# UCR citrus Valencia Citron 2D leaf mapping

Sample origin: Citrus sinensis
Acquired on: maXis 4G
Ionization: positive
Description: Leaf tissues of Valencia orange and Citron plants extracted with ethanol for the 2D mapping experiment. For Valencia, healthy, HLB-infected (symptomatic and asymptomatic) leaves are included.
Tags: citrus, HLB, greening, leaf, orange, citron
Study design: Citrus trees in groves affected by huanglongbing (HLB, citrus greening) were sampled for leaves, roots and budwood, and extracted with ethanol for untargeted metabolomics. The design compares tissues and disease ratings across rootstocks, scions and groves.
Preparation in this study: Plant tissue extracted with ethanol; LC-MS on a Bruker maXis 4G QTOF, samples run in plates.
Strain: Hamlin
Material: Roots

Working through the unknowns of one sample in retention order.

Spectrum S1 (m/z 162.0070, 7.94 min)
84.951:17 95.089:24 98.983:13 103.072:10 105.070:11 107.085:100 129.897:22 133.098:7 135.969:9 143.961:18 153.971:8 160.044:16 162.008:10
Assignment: No confident formula. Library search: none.

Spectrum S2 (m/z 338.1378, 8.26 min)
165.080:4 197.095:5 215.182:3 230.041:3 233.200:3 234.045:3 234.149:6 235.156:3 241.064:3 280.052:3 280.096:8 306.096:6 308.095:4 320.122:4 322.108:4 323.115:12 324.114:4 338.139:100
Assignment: Best ion formula, uncertain: C20H20NO4+.

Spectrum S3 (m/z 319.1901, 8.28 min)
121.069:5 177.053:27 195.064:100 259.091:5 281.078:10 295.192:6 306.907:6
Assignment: Best ion formula, uncertain: C19H27O4+. Another ion of the same compound would help confirm this.

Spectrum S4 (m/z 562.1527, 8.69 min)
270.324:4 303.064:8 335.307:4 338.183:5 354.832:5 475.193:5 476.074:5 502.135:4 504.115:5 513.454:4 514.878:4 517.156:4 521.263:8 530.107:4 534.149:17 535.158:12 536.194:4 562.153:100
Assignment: Best ion formula, uncertain: C33H24NO8+. This scan alone may not settle the call.

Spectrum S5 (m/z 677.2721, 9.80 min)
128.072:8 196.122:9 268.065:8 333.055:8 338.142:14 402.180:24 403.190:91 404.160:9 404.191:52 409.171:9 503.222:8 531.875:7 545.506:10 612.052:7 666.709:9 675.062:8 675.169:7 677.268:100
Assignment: Low-mass fragments fit 128.072 C6H10NO2+. No confident formula. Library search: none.

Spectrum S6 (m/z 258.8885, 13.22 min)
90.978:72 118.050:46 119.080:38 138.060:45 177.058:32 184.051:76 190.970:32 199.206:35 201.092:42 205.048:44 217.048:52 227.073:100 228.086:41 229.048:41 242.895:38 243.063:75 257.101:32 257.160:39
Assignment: No confident formula. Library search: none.

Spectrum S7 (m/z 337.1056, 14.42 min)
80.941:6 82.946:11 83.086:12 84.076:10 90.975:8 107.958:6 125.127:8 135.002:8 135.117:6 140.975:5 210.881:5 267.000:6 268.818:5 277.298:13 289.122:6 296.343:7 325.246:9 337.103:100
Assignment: Low-mass fragments fit 135.117 C10H15+, 83.086 C6H11+. No confident formula. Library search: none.
